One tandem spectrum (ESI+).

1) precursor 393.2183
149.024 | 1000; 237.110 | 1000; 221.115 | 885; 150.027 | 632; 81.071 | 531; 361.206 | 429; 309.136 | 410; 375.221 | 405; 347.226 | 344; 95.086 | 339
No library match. Formula: undetermined. Elutes at 5.0 min.

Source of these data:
Organism or sample type: Zea mays with Bacillus subtilis
Acquired on: Q-Exactive
Study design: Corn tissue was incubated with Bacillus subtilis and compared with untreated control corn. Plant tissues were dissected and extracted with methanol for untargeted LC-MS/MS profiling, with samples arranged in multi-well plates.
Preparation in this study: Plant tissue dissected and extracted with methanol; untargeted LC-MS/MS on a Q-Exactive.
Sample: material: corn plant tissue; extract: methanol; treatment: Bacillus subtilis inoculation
Project: Corn-Bacillus Interaction V
Repository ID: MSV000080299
